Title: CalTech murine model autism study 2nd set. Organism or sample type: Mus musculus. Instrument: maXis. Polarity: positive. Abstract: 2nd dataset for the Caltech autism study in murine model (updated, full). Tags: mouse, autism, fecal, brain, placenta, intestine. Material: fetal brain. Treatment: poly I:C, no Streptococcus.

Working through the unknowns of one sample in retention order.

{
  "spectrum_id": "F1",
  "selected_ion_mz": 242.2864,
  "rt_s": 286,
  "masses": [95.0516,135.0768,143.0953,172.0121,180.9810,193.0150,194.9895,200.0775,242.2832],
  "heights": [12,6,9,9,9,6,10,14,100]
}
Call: Tentative composition C16H36N+. This scan alone may not settle the call.

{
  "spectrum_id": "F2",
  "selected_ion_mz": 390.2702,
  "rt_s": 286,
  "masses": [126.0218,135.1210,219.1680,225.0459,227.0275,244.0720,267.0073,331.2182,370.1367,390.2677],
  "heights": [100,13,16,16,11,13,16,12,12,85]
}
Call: Tentatively the lipid FA 18:1 amide of taurine (C20H39NO4S, [M+H]+).
Annotated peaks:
- 126.0218 C2H8NO3S+
- 390.2677 C20H40NO4S+ precursor

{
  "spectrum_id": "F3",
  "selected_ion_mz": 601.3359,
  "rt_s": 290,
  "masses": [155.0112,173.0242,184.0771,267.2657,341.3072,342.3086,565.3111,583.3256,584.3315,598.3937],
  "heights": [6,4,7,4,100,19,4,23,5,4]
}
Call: Likely the lipid LPI 18:0 (C27H53O12P, [M+H]+).
Annotated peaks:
- 155.0112 C3H8O5P+
- 341.3072 C21H41O3+
- 583.3256 C27H52O11P+

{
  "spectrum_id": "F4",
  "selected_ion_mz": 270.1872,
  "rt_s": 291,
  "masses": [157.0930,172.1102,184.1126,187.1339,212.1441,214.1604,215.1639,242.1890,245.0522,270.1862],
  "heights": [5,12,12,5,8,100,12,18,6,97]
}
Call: Ion C18H24NO+, likely [M+H]+ of C18H23NO; structure open. This scan alone may not settle the call.
Annotated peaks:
- 184.1126 C13H14N+
- 212.1441 C15H18N+
- 214.1604 C15H20N+
- 270.1862 C18H24NO+ precursor

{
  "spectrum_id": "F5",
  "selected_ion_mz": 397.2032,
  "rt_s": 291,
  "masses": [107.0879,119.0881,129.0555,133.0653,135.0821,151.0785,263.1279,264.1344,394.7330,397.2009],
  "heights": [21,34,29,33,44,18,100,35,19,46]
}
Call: Tentative composition C24H29O5+. This scan alone may not settle the call.

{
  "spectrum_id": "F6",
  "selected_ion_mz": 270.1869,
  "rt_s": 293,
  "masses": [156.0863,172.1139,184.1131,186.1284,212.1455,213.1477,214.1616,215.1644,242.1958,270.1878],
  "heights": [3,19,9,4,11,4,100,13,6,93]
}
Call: Ion C18H24NO+, likely [M+H]+ of C18H23NO; structure open. Class: Indoles and derivatives.
Annotated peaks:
- 172.1139 C12H14N+
- 184.1131 C13H14N+
- 212.1455 C15H18N+
- 214.1616 C15H20N+
- 270.1878 C18H24NO+ precursor

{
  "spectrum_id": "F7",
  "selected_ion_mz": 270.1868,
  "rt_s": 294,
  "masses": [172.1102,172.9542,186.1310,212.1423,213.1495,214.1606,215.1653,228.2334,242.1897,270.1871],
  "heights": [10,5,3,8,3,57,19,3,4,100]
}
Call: Tentative composition C18H24NO+.
Annotated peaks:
- 214.1606 C15H20N+
- 242.1897 C17H24N+
- 270.1871 C18H24NO+ precursor

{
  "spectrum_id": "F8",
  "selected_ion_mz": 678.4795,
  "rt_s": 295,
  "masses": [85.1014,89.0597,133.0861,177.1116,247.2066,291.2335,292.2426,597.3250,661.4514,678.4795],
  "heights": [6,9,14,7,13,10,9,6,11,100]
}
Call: Tentative composition C35H68NO11+.
Annotated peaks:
- 85.1014 C6H13+
- 89.0597 C4H9O2+
- 133.0861 C6H13O3+
- 177.1116 C8H17O4+
- 247.2066 C17H27O+
- 291.2335 C19H31O2+
- 661.4514 C35H65O11+
- 678.4795 C35H68NO11+ precursor

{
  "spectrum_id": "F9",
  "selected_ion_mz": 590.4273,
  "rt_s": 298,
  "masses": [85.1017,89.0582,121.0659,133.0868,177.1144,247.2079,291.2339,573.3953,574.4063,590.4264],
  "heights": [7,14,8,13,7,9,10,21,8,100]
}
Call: Ion C31H60NO9+, likely [M+NH4]+ of C31H56O9; structure open.
Ranked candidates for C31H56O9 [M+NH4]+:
- CCCCCCC(C)(C)c1ccc(OCCOCCOCCOCCOCCOCCOCCOCCO)cc1 0.19
- CCCCCCCCCc1ccc(OCCOCCOCCOCCOCCOCCOCCOCCO)cc1 0.18
- not listed 0.63
Annotated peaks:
- 85.1017 C6H13+
- 121.0659 C8H9O+
- 247.2079 C17H27O+
- 291.2339 C19H31O2+
- 590.4264 C31H60NO9+ precursor

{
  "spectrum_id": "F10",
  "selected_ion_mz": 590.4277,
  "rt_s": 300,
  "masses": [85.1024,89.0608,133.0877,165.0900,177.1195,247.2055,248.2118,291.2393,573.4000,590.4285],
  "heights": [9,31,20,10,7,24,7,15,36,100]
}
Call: Tentatively CCCCCCCCCc1ccc(OCCOCCOCCOCCOCCOCCOCCOCCO)cc1 (C31H56O9, [M+NH4]+).
Ranked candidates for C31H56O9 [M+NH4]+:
- CCCCCCCCCc1ccc(OCCOCCOCCOCCOCCOCCOCCOCCO)cc1 0.68
- not listed 0.32
Annotated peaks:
- 85.1024 C6H13+
- 247.2055 C17H27O+
- 573.4000 C31H57O9+
- 590.4285 C31H60NO9+ precursor

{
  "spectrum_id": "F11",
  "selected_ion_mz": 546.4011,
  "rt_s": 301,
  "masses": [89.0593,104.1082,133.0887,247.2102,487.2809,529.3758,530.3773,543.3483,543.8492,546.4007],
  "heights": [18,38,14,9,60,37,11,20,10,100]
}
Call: The ion is C29H56NO8+. Class: Benzene and substituted derivatives. This scan alone may not settle the call.
Annotated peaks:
- 529.3758 C29H53O8+
- 546.4007 C29H56NO8+ precursor

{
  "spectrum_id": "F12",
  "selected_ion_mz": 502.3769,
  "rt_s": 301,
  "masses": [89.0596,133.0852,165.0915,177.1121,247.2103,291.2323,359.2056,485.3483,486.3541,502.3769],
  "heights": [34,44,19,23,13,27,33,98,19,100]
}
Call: Tentative composition C27H52NO7+.
Ranked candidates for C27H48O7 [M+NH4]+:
- CCCCCCCCCc1ccc(OCCOCCOCCOCCOCCOCCO)cc1 0.39
- CCCCCCCCCc1ccccc1OCCOCCOCCOCCOCCOCCO 0.08
- not listed 0.53
Annotated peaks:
- 165.0915 C10H13O2+
- 359.2056 C18H31O7+
- 485.3483 C27H49O7+
- 502.3769 C27H52NO7+ precursor

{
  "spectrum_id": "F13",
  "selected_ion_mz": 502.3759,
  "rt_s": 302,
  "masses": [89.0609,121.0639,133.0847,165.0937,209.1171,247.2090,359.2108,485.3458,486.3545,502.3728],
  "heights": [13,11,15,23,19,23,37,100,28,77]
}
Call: Ion C27H52NO7+, likely [M+NH4]+ of C27H48O7; structure open. This scan alone may not settle the call.
Ranked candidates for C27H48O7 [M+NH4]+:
- CCCCCCC(C)(C)c1ccc(OCCOCCOCCOCCOCCOCCO)cc1 0.11
- CCCCCCCCCc1ccc(OCCOCCOCCOCCOCCOCCO)cc1 0.10
- not listed 0.79
Annotated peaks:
- 209.1171 C12H17O3+
- 247.2090 C17H27O+
- 359.2108 C18H31O7+
- 485.3458 C27H49O7+
- 502.3728 C27H52NO7+ precursor

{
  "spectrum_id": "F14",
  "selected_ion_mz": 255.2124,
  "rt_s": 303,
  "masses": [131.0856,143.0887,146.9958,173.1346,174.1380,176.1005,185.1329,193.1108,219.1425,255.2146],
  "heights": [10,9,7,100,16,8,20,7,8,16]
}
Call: The ion is C19H27+. This scan alone may not settle the call.
Ranked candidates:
- 18-Norabieta-8,11,13-trien-4-ol, CC(C)c1ccc2c(c1)CCC1C(C)(O)CCCC21C as [M+H-H2O]+ 0.28
- CC1=CCCC2(C)c3ccc(C(C)C)cc3CCC12 as [M+H]+ (in silico) 0.05
- CC1=CCC2(C)c3ccc(C(C)C)cc3CCC2C1 as [M+H]+ 0.03
- not listed 0.64
Annotated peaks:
- 131.0856 C10H11+
- 173.1346 C13H17+
- 185.1329 C14H17+
- 255.2146 C19H27+ precursor

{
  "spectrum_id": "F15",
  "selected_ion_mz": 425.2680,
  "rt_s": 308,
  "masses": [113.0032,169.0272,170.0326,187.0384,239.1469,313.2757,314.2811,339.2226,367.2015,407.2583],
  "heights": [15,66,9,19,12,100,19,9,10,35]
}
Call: Tentatively CCCCCCCCCCCCCCCC(=O)OCC(O)COP(=O)(O)OC or a related isomer (C20H41O7P, [M+H]+). Class: Glycerophospholipids.
Ranked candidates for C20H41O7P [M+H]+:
- CCCCCCCCCCCCCCCC(=O)OCC(O)COP(=O)(O)OC 0.41
- CCCCCCCCCCCCCCCC(=O)OC(CO)COP(=O)(O)OC (in silico) 0.04
- not listed 0.55
Annotated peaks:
- 169.0272 C4H10O5P+
- 313.2757 C19H37O3+
- 407.2583 C20H40O6P+

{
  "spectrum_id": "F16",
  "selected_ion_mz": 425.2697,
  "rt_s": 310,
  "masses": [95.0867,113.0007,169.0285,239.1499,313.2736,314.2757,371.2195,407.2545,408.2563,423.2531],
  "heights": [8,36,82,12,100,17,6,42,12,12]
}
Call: Tentatively CCCCCCCCCCCCCCCC(=O)OCC(O)COP(=O)(O)OC or a related isomer (C20H41O7P, [M+H]+). Class: Glycerophospholipids.
Ranked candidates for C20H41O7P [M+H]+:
- CCCCCCCCCCCCCCCC(=O)OCC(O)COP(=O)(O)OC 0.42
- CCCCCCCCCCCCCCCC(=O)OC(CO)COP(=O)(O)OC (in silico) 0.04
- not listed 0.54
Annotated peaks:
- 95.0867 C7H11+
- 113.0007 CH6O4P+
- 313.2736 C19H37O3+
- 371.2195 C16H36O7P+
- 407.2545 C20H40O6P+

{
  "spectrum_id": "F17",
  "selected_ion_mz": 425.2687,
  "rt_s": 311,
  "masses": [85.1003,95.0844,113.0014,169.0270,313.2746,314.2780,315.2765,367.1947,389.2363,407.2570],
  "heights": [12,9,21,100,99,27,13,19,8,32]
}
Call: Tentatively CCCCCCCCCCCCCCCC(=O)OCC(O)COP(=O)(O)OC or a related isomer (C20H41O7P, [M+H]+). Class: Glycerophospholipids.
Ranked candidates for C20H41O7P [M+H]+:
- CCCCCCCCCCCCCCCC(=O)OCC(O)COP(=O)(O)OC 0.41
- CCCCCCCCCCCCCCCC(=O)OC(CO)COP(=O)(O)OC (in silico) 0.04
- not listed 0.55
Annotated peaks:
- 85.1003 C6H13+
- 113.0014 CH6O4P+
- 169.0270 C4H10O5P+
- 313.2746 C19H37O3+
- 407.2570 C20H40O6P+

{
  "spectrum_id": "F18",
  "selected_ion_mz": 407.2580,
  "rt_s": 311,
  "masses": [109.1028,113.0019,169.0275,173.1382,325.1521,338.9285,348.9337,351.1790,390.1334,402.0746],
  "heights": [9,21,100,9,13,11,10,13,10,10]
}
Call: Tentative composition C20H40O6P+. Another ion of the same compound would help confirm this.
Annotated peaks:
- 109.1028 C8H13+
- 113.0019 CH6O4P+
- 169.0275 C4H10O5P+

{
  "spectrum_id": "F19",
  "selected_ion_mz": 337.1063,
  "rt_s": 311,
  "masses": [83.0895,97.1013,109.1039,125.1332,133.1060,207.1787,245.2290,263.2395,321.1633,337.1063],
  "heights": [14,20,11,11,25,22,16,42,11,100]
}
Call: Fragments with one fitting formula: 125.1332 C9H17+, 97.1013 C7H13+.

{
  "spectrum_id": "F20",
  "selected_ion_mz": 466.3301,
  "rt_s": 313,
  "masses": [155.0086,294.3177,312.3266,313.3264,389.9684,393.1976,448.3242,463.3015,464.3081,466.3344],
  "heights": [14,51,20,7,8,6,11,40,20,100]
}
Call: The ion is C23H49NO6P+.

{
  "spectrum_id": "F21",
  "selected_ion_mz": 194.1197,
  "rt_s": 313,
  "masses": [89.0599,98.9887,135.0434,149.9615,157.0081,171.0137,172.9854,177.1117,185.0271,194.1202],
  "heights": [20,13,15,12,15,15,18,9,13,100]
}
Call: Tentative composition C11H16NO2+. This scan alone may not settle the call.

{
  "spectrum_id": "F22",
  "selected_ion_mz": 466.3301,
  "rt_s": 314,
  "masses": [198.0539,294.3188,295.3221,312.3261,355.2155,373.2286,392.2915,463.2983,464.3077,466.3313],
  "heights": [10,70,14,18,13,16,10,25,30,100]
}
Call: Tentative composition C23H49NO6P+. Class: Glycerophospholipids.
Annotated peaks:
- 198.0539 C5H13NO5P+
- 294.3188 C20H40N+
- 312.3261 C20H42NO+
- 392.2915 C20H43NO4P+
- 466.3313 C23H49NO6P+ precursor

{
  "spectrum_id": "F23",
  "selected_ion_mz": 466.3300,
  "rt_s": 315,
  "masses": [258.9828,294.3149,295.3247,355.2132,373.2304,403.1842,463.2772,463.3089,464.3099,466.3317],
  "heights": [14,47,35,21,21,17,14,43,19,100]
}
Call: The ion is C23H49NO6P+. This scan alone may not settle the call.

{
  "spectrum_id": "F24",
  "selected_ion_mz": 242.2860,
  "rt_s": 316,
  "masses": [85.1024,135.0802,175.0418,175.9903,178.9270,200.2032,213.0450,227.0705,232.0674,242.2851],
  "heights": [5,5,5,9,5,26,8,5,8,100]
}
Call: Tentative composition C16H36N+. This scan alone may not settle the call.

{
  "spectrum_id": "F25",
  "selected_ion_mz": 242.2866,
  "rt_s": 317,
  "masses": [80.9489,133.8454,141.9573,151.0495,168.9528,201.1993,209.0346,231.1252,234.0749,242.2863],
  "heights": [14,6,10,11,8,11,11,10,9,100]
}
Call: Tentative composition C16H36N+. This scan alone may not settle the call.

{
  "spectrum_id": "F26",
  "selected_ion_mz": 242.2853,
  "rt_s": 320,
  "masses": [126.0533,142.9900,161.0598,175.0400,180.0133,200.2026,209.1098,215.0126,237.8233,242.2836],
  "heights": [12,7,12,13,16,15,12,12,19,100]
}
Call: Tentative composition C16H36N+. Much of the strong signal is not assigned to this ion.

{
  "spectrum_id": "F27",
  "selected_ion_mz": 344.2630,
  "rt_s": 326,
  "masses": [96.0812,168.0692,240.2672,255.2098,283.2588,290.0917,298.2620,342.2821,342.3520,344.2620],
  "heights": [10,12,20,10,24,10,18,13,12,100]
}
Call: Fragments with one fitting formula: 96.0812 C6H10N+.

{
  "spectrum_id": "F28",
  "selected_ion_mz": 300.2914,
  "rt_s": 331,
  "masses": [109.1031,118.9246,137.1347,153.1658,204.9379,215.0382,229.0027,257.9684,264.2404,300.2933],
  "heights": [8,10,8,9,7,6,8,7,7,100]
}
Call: Tentative composition C18H38NO2+.

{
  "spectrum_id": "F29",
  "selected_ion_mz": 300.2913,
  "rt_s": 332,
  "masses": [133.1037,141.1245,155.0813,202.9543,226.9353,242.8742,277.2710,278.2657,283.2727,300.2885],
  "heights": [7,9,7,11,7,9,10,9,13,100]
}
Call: Tentative composition C18H38NO2+. This scan alone may not settle the call.

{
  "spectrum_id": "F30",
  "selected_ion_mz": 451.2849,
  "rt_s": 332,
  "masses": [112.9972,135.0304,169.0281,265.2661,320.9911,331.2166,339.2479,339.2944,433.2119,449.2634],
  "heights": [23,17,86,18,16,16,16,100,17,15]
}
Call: Tentative composition C22H44O7P+. This scan alone may not settle the call.

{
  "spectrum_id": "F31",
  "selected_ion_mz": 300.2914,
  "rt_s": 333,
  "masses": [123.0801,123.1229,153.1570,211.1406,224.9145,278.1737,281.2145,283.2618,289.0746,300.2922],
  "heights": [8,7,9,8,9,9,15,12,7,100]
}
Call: Tentative composition C18H38NO2+. This scan alone may not settle the call.

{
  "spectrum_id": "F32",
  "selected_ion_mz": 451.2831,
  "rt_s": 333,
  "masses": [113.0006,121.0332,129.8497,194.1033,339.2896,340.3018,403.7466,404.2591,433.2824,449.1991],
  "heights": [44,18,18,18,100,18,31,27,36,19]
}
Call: Tentative composition C22H44O7P+. This scan alone may not settle the call. Much of the strong signal is not assigned to this ion.

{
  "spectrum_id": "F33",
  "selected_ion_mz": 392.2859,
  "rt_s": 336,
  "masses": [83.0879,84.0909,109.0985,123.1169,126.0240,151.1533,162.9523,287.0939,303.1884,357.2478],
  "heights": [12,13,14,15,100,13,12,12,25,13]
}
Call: [M+H]+ of C20H41NO4S; probably Tau-C18:0, CCCCCCCCCCCCCCCCCC(=O)NCCS(=O)(=O)O or a near isomer. Class: Fatty Acyls.
Ranked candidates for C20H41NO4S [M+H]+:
- Tau-C18:0, CCCCCCCCCCCCCCCCCC(=O)NCCS(=O)(=O)O 0.45
- not listed 0.55
Annotated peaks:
- 123.1169 C9H15+
- 126.0240 C2H8NO3S+
- 357.2478 C20H37O3S+

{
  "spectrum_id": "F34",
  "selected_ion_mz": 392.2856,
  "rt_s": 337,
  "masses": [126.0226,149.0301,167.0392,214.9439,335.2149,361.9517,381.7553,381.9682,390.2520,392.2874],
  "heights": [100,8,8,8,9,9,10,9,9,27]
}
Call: Tentatively Tau-C18:0, CCCCCCCCCCCCCCCCCC(=O)NCCS(=O)(=O)O or a related isomer (C20H41NO4S, [M+H]+).
Ranked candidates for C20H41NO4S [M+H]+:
- Tau-C18:0, CCCCCCCCCCCCCCCCCC(=O)NCCS(=O)(=O)O 0.45
- not listed 0.55
Annotated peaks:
- 126.0226 C2H8NO3S+
- 167.0392 C5H11O4S+
- 392.2874 C20H42NO4S+ precursor
